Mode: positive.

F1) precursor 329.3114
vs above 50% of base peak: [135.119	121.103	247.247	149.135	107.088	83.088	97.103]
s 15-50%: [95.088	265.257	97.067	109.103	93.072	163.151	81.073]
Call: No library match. Formula: undetermined. Low-mass fragments fit 109.103 C8H13+. Observed at 8.5 min.

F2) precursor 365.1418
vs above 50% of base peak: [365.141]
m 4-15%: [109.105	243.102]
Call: Ion formula probably C22H21O5+. May be an in-source fragment. Observed at 8.7 min.

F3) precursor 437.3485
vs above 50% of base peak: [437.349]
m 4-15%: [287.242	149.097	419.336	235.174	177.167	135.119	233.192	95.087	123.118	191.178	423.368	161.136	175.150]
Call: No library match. Formula: undetermined. Neutral losses: H2O to 419.336. Low-mass fragments fit 123.118 C9H15+, 95.087 C7H11+. Observed at 8.9 min.

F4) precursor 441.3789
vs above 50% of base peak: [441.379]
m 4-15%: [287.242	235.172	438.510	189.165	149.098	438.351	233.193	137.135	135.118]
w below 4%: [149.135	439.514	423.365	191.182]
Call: Composition C30H49O2+; not identified further. Observed at 8.9 min.

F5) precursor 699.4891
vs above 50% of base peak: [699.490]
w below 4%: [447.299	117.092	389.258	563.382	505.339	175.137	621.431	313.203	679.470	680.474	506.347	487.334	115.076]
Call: Ion formula probably C39H72O8P+. This ion alone may not settle the call. Observed at 9.0 min.

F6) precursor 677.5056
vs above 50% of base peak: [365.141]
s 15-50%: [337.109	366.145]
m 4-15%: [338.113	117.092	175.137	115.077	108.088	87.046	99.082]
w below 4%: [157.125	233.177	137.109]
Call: Ion formula probably C37H70N2NaO7+. A better scan would help confirm this. Observed at 9.0 min.

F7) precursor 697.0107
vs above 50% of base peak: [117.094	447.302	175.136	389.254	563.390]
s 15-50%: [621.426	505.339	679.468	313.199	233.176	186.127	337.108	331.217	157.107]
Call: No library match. Formula: undetermined. Observed at 9.0 min.

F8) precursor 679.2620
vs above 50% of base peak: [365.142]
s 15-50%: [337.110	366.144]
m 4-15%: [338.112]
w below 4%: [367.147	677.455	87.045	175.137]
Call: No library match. Tentative formulas, best first: C33H43O15+ (score 0.43, explains 83%). Observed at 9.1 min.

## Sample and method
Source: Homo sapiens
Mass spectrometer: maXis
Preparation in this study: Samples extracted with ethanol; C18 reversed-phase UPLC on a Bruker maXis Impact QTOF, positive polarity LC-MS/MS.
Clinical group: healthy late preterm infant
Material: feces
Method: C18 RP-UPLC maXis Impact positive mode
